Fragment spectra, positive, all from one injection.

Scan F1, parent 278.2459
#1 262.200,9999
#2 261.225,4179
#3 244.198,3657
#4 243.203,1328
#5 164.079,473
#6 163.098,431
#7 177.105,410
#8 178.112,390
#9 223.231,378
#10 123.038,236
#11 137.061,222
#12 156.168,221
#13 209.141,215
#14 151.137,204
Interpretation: Ion formula probably C18H32NO+. A better scan would help confirm this. Some main peaks are unassigned, so the spectrum may be mixed. Observed at 691 s.

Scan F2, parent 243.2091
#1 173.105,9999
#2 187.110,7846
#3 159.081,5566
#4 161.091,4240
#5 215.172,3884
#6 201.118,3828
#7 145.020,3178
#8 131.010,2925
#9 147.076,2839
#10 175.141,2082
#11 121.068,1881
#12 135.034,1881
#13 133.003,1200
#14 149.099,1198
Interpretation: The ion is C18H27+. A better scan would help confirm this. Some main peaks are unassigned, so the spectrum may be mixed. Observed at 692 s.

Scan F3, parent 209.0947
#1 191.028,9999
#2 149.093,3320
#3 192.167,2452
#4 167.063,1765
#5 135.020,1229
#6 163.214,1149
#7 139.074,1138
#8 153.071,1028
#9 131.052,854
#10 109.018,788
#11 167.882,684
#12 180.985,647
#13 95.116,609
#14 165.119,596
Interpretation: The ion is C15H13O+. A better scan would help confirm this. Some main peaks are unassigned, so the spectrum may be mixed. Observed at 696 s.

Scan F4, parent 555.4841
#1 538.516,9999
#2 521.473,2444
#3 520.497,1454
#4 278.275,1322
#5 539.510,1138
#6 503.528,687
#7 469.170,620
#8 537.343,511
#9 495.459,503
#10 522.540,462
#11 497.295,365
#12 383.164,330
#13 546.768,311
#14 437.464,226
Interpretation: Ion formula probably C36H63N2O2+. A better scan would help confirm this. Some main peaks are unassigned, so the spectrum may be mixed. Observed at 697 s.

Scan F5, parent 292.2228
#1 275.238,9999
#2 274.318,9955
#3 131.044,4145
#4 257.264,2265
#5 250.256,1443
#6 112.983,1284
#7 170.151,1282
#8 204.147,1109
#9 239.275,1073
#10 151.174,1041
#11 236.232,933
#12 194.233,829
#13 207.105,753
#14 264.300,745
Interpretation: Ion formula probably C16H31NNaO2+. This ion alone may not settle the call. Some main peaks are unassigned, so the spectrum may be mixed. Observed at 705 s.

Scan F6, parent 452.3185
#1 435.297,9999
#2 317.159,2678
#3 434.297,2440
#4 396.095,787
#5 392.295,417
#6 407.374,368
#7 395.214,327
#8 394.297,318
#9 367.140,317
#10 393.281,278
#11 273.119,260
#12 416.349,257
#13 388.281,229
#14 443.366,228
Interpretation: The ion is C22H46NO8+. A better scan would help confirm this. Observed at 714 s.

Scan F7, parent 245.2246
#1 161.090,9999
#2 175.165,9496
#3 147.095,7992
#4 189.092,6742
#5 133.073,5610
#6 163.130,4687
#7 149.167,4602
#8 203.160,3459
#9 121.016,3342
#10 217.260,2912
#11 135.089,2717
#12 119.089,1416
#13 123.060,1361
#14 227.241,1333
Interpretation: The ion is C18H29+. A better scan would help confirm this. Some main peaks are unassigned, so the spectrum may be mixed. Observed at 717 s.

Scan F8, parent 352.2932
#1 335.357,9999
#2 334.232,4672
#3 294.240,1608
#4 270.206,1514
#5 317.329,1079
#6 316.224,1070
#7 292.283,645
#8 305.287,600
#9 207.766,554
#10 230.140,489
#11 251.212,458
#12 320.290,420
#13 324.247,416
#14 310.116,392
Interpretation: Ion formula probably C20H38N3O2+. A better scan would help confirm this. Some main peaks are unassigned, so the spectrum may be mixed. Observed at 720 s.

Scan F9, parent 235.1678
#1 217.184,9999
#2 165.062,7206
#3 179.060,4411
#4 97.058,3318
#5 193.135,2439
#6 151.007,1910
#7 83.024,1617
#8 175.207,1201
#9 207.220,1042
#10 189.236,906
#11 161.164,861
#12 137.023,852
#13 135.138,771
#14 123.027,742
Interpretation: The ion is C15H23O2+. A better scan would help confirm this. Some main peaks are unassigned, so the spectrum may be mixed. Observed at 721 s.

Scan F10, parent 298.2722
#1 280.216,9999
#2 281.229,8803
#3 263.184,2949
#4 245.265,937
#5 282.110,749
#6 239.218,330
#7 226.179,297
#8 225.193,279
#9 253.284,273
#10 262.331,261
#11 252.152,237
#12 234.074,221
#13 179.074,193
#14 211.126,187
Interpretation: Ion formula probably C18H36NO2+. Some main peaks are unassigned, so the spectrum may be mixed. Observed at 724 s.

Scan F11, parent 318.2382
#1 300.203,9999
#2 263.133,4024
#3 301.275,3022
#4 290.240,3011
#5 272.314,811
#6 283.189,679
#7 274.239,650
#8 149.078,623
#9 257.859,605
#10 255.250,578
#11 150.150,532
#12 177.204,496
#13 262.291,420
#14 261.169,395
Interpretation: Ion formula probably C18H33NNaO2+. This ion alone may not settle the call. Observed at 728 s.

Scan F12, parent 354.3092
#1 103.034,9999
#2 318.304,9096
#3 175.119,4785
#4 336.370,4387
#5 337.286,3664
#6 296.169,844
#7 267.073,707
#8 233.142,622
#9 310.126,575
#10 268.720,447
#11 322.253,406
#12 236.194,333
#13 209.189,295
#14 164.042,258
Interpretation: Likely siloxane background ion. A better scan would help confirm this. Observed at 730 s.

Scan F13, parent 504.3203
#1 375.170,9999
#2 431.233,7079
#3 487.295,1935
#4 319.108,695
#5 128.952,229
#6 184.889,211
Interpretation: Ion formula probably C29H47NO4P+. Observed at 732 s.
Ranked candidates for C29H43O4P [M+NH4]+: 47% CC(C)(C)c1cc2c(c(C(C)(C)C)c1)OP(=O)(O)Oc1c(cc(C(C)(C)C)cc1C(C)(C)C)C2 | 53% other
Peak assignments: 319.108 = C17H20O4P+ (loss of C12H27N) | 375.170 = C21H28O4P+ (loss of C8H19N) | 431.233 = C25H36O4P+ (loss of C4H11N) | 487.295 = C29H44O4P+ (loss of NH3)

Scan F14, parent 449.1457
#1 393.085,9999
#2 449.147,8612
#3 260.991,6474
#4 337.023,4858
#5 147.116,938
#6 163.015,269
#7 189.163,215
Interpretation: Neutral losses: C4H8 to 393.085. Low-mass fragments fit 147.116 C11H15+. Ranked ion formulas (unconfirmed): C19H31O8P2+, score 0.49; C24H27NaO5P+, score 0.13. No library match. Observed at 734 s.

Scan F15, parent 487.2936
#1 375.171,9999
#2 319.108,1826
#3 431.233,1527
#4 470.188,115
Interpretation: Tentatively CC(C)(C)c1cc2c(c(C(C)(C)C)c1)OP(=O)(O)Oc1c(cc(C(C)(C)C)cc1C(C)(C)C)C2 (C29H43O4P, [M+H]+). Likely class: Organic phosphoric acids and derivatives. Observed at 735 s.
Ranked candidates for C29H43O4P [M+H]+: 53% CC(C)(C)c1cc2c(c(C(C)(C)C)c1)OP(=O)(O)Oc1c(cc(C(C)(C)C)cc1C(C)(C)C)C2 | 4% CC(C)(C)c1ccc2c(C(C)(C)C)c1Cc1c(C(C)(C)C)ccc(c1C(C)(C)C)OP(=O)(O)O2 | 4% COP1(=O)Oc2c(cc(C(C)(C)C)cc2C(C)(C)C)-c2cc(C(C)(C)C)cc(C(C)(C)C)c2O1 | 4% CC(C)(C)c1cc2c(c(C(C)(C)C)c1)Cc1c(cc(C(C)(C)C)cc1C(C)(C)C)OP(=O)(O)O2 | 35% other
Peak assignments: 319.108 = C17H20O4P+ (loss of C12H24) | 375.171 = C21H28O4P+ (loss of C8H16) | 431.233 = C25H36O4P+ (loss of C4H8)

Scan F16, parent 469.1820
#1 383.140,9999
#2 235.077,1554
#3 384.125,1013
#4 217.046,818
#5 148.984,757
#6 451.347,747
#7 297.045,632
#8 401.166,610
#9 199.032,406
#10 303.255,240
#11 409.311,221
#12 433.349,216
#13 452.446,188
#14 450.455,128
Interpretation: Ion formula probably C26H29O8+. This ion alone may not settle the call. Some main peaks are unassigned, so the spectrum may be mixed. Observed at 741 s.

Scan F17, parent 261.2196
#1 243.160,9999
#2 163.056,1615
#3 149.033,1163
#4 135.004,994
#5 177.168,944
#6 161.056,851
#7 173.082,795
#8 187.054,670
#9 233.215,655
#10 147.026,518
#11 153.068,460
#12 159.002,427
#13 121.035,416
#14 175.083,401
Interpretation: The ion is C18H29O+. A better scan would help confirm this. Some main peaks are unassigned, so the spectrum may be mixed. Observed at 746 s.

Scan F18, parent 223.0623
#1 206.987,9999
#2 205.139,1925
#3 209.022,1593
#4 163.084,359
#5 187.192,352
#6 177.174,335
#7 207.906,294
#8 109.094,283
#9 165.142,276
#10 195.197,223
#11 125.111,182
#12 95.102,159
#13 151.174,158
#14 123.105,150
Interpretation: Likely siloxane background ion. A better scan would help confirm this. Observed at 747 s.

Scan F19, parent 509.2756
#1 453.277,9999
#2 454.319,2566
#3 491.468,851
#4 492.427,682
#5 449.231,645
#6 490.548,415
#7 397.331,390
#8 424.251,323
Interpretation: The ion is C29H43NaO4P+. This ion alone may not settle the call. Observed at 750 s.

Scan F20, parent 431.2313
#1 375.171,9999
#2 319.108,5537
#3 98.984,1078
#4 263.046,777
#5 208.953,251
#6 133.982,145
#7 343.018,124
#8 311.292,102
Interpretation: Neutral losses: C4H8 to 375.171. Ranked ion formulas (unconfirmed): C25H36O4P+, score 0.37. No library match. Observed at 752 s.

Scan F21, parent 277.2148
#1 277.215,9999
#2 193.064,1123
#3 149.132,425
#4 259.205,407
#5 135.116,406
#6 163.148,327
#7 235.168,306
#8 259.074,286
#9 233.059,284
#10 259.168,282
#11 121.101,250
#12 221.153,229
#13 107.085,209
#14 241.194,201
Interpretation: Likely formula C18H28O2 ([M+H]+, ion C18H29O2+). Observed at 757 s.
Peak assignments: 107.085 = C8H11+ (loss of C10H18O2) | 121.101 = C9H13+ (loss of C9H16O2) | 135.116 = C10H15+ (loss of C8H14O2) | 149.132 = C11H17+ (loss of C7H12O2) | 163.148 = C12H19+ (loss of C6H10O2) | 221.153 = C14H21O2+ (loss of C4H8) | 235.168 = C15H23O2+ (loss of C3H6) | 241.194 = C18H25+ (loss of 2 H2O) | 259.205 = C18H27O+ (loss of H2O) | 277.215 = C18H29O2+ (precursor)

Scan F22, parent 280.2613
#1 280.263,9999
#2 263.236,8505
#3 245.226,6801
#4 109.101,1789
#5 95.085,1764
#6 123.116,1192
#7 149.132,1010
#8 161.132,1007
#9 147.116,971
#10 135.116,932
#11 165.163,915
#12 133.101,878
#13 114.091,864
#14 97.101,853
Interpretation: Probably FA 18:2 amide, C18H33NO, as [M+H]+. Observed at 759 s.
Peak assignments: 95.085 = C7H11+ (loss of C11H23NO) | 97.101 = C7H13+ (loss of C11H21NO) | 109.101 = C8H13+ (loss of C10H21NO) | 114.091 = C6H12NO+ (loss of C12H22) | 123.116 = C9H15+ (loss of C9H19NO) | 133.101 = C10H13+ (loss of C8H21NO) | 135.116 = C10H15+ (loss of C8H19NO) | 147.116 = C11H15+ (loss of C7H19NO) | 149.132 = C11H17+ (loss of C7H17NO) | 165.163 = C12H21+ (loss of C6H13NO) | 245.226 = C18H29+ (loss of H2O + NH3) | 263.236 = C18H31O+ (loss of NH3) | 280.263 = C18H34NO+ (precursor)

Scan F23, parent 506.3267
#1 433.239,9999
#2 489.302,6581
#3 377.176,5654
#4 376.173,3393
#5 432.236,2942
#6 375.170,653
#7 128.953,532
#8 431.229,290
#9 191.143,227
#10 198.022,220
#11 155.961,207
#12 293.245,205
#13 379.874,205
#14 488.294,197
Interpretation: Neutral losses: NH3 to 489.302. Ranked ion formulas (unconfirmed): C23H49NNaO9+, score 0.08. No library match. Observed at 765 s.

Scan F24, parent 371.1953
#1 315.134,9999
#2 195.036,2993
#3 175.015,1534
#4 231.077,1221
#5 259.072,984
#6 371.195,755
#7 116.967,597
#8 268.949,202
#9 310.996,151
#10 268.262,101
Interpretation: Neutral losses: C4H8 to 315.134. Ranked ion formulas (unconfirmed): C19H32O5P+, score 0.35. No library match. Observed at 771 s.

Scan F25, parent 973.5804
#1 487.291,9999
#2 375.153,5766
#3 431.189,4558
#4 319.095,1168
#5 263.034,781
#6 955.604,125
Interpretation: Ion formula probably C58H87O8P2+. This ion alone may not settle the call. Observed at 781 s.

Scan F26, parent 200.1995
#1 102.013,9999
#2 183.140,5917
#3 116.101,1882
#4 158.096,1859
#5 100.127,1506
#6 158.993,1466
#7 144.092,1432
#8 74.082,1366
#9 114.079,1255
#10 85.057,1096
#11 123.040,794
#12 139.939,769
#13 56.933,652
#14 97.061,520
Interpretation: Ion formula probably C12H26NO+. Some main peaks are unassigned, so the spectrum may be mixed. Observed at 784 s.

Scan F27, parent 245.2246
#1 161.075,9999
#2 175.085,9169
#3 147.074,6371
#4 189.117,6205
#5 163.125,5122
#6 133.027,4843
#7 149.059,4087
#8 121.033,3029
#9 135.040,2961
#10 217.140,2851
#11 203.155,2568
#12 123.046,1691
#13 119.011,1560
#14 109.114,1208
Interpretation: The ion is C18H29+. A better scan would help confirm this. Some main peaks are unassigned, so the spectrum may be mixed. Observed at 785 s.

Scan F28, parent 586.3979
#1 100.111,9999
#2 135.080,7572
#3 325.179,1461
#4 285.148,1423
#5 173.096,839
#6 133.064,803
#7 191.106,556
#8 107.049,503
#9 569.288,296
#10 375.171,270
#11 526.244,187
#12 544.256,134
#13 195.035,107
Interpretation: Low-mass fragments fit 135.080 C9H11O+, 107.049 C7H7O+, 100.111 C6H14N+. Ranked ion formulas (unconfirmed): C35H57NO4P+, score 0.31. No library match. Observed at 788 s.

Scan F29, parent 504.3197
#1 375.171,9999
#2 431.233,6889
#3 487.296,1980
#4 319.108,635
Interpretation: Ion formula probably C29H47NO4P+. Observed at 791 s.
Ranked candidates for C29H43O4P [M+NH4]+: 47% CC(C)(C)c1cc2c(c(C(C)(C)C)c1)OP(=O)(O)Oc1c(cc(C(C)(C)C)cc1C(C)(C)C)C2 | 53% other
Peak assignments: 319.108 = C17H20O4P+ (loss of C12H27N) | 375.171 = C21H28O4P+ (loss of C8H19N) | 431.233 = C25H36O4P+ (loss of C4H11N) | 487.296 = C29H44O4P+ (loss of NH3)

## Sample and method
Species: Homo sapiens
MS platform: LTQ Orbitrap Velos
Preparation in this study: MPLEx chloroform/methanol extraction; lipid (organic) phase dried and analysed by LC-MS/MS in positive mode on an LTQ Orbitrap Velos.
This injection: method: lipidomics, positive mode; treatment: MERS-CoV delta35 mutant infection; time: 12 hours; material: Calu-3 2B4 cells
Study: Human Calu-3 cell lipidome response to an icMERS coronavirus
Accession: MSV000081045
